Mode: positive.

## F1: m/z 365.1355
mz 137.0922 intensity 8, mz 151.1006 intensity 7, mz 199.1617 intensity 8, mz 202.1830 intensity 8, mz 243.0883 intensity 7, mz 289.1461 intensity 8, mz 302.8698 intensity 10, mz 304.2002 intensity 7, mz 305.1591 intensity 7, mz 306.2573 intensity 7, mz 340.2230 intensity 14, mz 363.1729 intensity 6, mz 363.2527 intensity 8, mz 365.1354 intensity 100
Tentative composition C20H22NaO5+. This scan alone may not settle the call. RT = 6.1 min

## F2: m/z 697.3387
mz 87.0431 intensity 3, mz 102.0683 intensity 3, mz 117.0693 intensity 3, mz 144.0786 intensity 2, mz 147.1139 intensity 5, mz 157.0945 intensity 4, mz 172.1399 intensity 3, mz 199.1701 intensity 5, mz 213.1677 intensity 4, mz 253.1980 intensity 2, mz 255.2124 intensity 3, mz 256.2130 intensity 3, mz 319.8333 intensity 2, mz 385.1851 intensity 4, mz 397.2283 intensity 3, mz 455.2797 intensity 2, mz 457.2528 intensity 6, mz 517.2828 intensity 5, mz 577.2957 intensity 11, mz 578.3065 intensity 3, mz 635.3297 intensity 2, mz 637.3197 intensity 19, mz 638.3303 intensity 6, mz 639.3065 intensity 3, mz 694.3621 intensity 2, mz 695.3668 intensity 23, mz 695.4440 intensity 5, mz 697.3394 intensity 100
Tentative composition C33H54NaO14+. This scan alone may not settle the call. RT = 6.1 min.
Peak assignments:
  697.3394 C33H54NaO14+ precursor
  638.3303 C33H50O12+•
  635.3297 C30H51O14+ (loss of C3H3Na)
  577.2957 C29H46NaO10+ (loss of C4H8O4)
  517.2828 C22H45O13+ (loss of C11H9NaO)
  457.2528 C25H38NaO6+
  385.1851 C19H29O8+
  199.1701 C12H23O2+
  117.0693 C9H9+
  87.0431 C4H7O2+

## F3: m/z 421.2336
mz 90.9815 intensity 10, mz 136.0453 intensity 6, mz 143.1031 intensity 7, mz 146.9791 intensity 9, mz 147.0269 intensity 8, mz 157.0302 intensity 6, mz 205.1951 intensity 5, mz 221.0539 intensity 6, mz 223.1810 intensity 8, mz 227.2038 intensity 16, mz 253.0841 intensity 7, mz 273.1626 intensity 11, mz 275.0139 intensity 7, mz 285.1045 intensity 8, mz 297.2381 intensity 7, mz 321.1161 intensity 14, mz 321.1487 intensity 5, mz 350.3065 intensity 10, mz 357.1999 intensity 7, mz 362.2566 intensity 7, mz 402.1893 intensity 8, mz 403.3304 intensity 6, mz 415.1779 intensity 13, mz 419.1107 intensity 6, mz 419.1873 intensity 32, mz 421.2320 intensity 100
Tentative composition C18H39NaO7P+. RT = 6.1 min

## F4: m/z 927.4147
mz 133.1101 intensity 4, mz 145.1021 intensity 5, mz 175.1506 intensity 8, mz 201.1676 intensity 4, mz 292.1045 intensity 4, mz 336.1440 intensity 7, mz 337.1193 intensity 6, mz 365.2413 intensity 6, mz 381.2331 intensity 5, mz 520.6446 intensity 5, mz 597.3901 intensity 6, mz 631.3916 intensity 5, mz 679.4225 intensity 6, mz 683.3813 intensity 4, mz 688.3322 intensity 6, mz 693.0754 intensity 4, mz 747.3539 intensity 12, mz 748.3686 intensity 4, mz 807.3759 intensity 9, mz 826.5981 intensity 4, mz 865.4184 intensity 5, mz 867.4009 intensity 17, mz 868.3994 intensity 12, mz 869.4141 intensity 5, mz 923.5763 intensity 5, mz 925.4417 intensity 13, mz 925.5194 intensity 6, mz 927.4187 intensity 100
Tentative composition C43H68NaO20+. This scan alone may not settle the call. RT = 6.1 min

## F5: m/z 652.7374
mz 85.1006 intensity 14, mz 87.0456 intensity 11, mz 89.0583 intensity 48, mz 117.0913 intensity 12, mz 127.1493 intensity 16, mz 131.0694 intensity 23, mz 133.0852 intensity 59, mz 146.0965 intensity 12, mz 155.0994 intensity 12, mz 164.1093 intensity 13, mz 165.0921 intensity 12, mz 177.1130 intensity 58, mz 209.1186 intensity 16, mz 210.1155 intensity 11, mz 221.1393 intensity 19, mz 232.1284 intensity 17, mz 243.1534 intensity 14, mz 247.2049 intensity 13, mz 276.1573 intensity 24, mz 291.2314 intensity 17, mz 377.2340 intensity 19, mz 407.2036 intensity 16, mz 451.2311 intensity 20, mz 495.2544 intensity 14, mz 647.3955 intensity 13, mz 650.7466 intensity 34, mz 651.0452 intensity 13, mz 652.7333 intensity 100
Fragments with one fitting formula: 146.0965 C10H12N+, 117.0913 C6H13O2+, 85.1006 C6H13+. No formula scored well. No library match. RT = 6.1 min

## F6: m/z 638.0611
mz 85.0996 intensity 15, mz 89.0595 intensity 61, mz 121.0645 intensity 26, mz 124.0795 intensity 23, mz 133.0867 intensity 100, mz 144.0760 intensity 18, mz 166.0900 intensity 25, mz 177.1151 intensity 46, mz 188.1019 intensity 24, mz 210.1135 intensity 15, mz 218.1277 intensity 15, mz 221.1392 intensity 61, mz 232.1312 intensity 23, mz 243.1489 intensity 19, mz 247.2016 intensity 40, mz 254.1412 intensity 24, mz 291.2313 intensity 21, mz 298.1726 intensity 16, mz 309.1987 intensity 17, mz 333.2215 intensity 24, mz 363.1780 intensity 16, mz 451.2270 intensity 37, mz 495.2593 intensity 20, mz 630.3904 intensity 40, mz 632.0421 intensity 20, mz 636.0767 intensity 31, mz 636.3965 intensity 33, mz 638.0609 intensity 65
Fragments with one fitting formula: 144.0760 C5H10N3O2+, 89.0595 C4H9O2+. Commonly read as 89.0595 (polyethylene glycol unit), though other structures fit. No formula scored well. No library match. RT = 6.1 min

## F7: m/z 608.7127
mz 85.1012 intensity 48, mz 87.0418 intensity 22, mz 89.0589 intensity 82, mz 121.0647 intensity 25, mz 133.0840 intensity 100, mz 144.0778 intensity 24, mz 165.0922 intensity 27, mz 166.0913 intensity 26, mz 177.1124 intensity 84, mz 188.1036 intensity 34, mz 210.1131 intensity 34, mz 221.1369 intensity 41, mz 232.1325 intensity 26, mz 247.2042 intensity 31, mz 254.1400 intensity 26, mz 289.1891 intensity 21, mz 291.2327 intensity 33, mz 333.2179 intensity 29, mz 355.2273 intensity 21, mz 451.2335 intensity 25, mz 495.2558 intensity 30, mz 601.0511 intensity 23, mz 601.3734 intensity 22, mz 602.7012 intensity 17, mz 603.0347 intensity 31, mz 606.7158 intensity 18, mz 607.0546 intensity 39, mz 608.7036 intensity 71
Fragments with one fitting formula: 121.0647 C8H9O+, 89.0589 C4H9O2+, 85.1012 C6H13+. Commonly read as 89.0589 (polyethylene glycol unit), though other structures fit. No formula scored well. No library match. RT = 6.1 min

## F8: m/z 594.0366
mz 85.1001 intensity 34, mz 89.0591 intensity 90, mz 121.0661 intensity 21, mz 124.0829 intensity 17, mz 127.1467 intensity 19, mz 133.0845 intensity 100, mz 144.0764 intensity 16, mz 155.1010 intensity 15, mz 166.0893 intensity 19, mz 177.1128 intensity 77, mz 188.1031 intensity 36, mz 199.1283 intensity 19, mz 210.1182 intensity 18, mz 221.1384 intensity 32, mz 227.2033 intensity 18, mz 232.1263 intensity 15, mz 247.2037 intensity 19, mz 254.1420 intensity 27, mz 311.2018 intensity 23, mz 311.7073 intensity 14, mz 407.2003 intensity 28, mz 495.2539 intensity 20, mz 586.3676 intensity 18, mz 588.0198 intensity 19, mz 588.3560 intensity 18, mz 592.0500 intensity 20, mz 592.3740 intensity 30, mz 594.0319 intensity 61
Fragments with one fitting formula: 89.0591 C4H9O2+, 85.1001 C6H13+. Commonly read as 89.0591 (polyethylene glycol unit), though other structures fit. No formula scored well. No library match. RT = 6.1 min

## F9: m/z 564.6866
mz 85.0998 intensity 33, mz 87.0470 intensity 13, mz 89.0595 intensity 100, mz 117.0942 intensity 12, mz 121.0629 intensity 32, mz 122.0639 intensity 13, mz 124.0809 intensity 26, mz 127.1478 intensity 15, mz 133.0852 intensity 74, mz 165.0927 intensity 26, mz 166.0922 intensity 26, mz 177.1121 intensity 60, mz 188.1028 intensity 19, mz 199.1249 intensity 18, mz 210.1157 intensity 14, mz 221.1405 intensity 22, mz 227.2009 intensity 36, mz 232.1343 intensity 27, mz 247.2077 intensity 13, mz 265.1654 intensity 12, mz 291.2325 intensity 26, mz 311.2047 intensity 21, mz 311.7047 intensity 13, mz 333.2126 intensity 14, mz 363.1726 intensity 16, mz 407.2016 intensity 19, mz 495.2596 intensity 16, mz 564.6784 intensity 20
Fragments with one fitting formula: 127.1478 C9H19+, 89.0595 C4H9O2+. Commonly read as 89.0595 (polyethylene glycol unit), though other structures fit. No formula scored well. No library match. RT = 6.1 min

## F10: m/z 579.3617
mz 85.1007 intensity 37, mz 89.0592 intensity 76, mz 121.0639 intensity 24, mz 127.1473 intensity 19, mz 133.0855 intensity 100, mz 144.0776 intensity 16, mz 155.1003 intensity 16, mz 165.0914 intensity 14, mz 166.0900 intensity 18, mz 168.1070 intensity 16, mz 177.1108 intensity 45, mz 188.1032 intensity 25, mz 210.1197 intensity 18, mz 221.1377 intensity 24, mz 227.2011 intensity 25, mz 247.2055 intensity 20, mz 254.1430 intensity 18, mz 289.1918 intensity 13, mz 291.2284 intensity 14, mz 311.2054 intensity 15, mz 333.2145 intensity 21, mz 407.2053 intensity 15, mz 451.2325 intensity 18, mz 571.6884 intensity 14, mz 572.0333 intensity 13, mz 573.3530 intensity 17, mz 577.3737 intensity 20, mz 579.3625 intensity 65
Fragments with one fitting formula: 127.1473 C9H19+, 89.0592 C4H9O2+, 85.1007 C6H13+. Commonly read as 89.0592 (polyethylene glycol unit), though other structures fit. No formula scored well. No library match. RT = 6.2 min

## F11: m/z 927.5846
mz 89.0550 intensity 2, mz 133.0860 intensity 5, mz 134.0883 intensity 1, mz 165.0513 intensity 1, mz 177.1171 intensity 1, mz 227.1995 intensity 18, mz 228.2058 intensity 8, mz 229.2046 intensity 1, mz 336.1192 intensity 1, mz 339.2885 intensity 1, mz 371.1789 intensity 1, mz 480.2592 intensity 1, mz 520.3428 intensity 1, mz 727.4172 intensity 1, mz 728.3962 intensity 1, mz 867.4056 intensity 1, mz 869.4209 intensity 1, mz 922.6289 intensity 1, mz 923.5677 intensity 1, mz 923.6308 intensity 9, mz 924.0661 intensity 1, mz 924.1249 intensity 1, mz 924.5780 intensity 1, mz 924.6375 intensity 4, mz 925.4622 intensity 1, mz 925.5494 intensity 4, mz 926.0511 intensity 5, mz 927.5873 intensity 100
Tentative composition C44H88NaO18+. This scan alone may not settle the call. RT = 6.2 min

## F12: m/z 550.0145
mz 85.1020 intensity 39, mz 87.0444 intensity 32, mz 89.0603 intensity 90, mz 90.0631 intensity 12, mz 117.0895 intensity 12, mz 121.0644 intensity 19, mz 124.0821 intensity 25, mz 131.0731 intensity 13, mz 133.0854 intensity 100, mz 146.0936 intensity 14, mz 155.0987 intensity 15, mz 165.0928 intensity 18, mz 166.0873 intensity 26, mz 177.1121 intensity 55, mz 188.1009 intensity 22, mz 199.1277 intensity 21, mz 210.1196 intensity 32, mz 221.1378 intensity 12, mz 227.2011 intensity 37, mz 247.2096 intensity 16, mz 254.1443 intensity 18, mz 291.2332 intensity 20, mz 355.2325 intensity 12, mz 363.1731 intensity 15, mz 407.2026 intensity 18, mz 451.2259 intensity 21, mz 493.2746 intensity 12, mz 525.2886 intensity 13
Fragments with one fitting formula: 89.0603 C4H9O2+, 87.0444 C4H7O2+, 85.1020 C6H13+. Commonly read as 89.0603 (polyethylene glycol unit), though other structures fit. No formula scored well. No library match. RT = 6.2 min

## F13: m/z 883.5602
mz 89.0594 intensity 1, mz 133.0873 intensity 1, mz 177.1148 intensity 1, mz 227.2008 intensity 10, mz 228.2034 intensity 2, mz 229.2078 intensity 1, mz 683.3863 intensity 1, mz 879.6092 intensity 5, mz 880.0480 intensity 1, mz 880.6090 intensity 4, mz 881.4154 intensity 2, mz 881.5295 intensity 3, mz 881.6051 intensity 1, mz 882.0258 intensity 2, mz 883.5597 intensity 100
[M+Na]+ of C42H84O17; a weak lead is CCCCCCCCCCCC(=O)OCCOCCOCCOCCOCCOCCOCCOCCOCCOCCOCCOCCOCCOCCOCCO or something close to it. RT = 6.2 min

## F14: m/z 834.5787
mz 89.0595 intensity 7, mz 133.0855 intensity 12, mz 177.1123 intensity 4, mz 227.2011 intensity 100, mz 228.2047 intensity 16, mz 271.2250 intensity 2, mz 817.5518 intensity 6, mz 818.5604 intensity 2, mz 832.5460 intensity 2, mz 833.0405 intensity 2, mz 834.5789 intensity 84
Likely CCCCCCCCCCCC(=O)OCCOCCOCCOCCOCCOCCOCCOCCOCCOCCOCCOCCOCCOCCO or a close isomer (C40H80O16, [M+NH4]+). Likely class: Fatty Acyls. RT = 6.2 min.
Peak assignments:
  834.5789 C40H84NO16+ precursor
  817.5518 C40H81O16+ (loss of NH3)
  227.2011 C14H27O2+
  133.0855 C6H13O3+
  89.0595 C4H9O2+
Candidates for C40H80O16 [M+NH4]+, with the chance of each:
  CCCCCCCCCCCC(=O)OCCOCCOCCOCCOCCOCCOCCOCCOCCOCCOCCOCCOCCOCCO, p=0.76
  not listed, p=0.24

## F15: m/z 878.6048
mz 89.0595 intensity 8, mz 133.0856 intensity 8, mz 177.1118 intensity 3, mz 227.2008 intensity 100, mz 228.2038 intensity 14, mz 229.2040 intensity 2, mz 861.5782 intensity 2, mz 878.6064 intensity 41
Likely CCCCCCCCCCCC(=O)OCCOCCOCCOCCOCCOCCOCCOCCOCCOCCOCCOCCOCCOCCOCCO or a close isomer (C42H84O17, [M+NH4]+). Likely class: Fatty Acyls. RT = 6.2 min.
Peak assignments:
  878.6064 C42H88NO17+ precursor
  227.2008 C14H27O2+
  133.0856 C6H13O3+
  89.0595 C4H9O2+
Candidates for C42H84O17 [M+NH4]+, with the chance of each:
  CCCCCCCCCCCC(=O)OCCOCCOCCOCCOCCOCCOCCOCCOCCOCCOCCOCCOCCOCCOCCO, p=0.76
  not listed, p=0.24

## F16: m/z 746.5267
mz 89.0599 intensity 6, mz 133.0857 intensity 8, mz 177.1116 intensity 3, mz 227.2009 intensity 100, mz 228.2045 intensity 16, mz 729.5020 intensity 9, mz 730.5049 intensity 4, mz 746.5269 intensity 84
Likely CCCCCCCCCCCC(=O)OCCOCCOCCOCCOCCOCCOCCOCCOCCOCCOCCOCCO or a close isomer (C36H72O14, [M+NH4]+). Likely class: Fatty Acyls. RT = 6.2 min.
Peak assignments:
  746.5269 C36H76NO14+ precursor
  729.5020 C36H73O14+ (loss of NH3)
  227.2009 C14H27O2+
  133.0857 C6H13O3+
  89.0599 C4H9O2+
Candidates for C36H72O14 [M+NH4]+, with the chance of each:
  CCCCCCCCCCCC(=O)OCCOCCOCCOCCOCCOCCOCCOCCOCCOCCOCCOCCO, p=0.72
  not listed, p=0.28

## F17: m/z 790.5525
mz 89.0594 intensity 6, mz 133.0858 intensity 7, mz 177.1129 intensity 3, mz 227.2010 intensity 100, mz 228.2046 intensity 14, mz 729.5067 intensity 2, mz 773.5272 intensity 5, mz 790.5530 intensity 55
Likely CCCCCCCCCCCC(=O)OCCOCCOCCOCCOCCOCCOCCOCCOCCOCCOCCOCCOCCO or a close isomer (C38H76O15, [M+NH4]+). Likely class: Fatty Acyls. RT = 6.2 min.
Peak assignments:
  790.5530 C38H80NO15+ precursor
  773.5272 C38H77O15+ (loss of NH3)
  227.2010 C14H27O2+
  133.0858 C6H13O3+
  89.0594 C4H9O2+
Candidates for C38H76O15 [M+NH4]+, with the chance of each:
  CCCCCCCCCCCC(=O)OCCOCCOCCOCCOCCOCCOCCOCCOCCOCCOCCOCCOCCO, p=0.74
  not listed, p=0.26

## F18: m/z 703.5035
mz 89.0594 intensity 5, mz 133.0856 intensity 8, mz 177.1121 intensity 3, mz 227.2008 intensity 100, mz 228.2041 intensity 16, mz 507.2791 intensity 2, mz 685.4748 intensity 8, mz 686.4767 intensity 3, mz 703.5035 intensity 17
Ion C34H72NO13+, likely [M+NH4]+ of C34H68O13; structure open. What was isolated is the M+1 isotope of that ion. RT = 6.2 min

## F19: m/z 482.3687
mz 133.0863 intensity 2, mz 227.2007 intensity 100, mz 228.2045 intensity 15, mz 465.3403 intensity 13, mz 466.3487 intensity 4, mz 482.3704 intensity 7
Likely CCCCCCCCCCCC(=O)OCCOCCOCCOCCOCCOCCO or a close isomer (C24H48O8, [M+NH4]+). Likely class: Fatty Acyls. RT = 6.3 min.
Peak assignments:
  482.3704 C24H52NO8+ precursor
  465.3403 C24H49O8+ (loss of NH3)
  227.2007 C14H27O2+
Candidates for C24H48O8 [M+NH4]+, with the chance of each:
  CCCCCCCCCCCC(=O)OCCOCCOCCOCCOCCOCCO, p=0.77
  not listed, p=0.23

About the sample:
Organism or sample type: Homo sapiens
Mass spectrometer: maXis impact HD
Sample: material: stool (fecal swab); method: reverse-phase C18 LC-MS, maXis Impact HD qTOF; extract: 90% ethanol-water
Study: American Gut Phase 1 - Metabolomics
Accession: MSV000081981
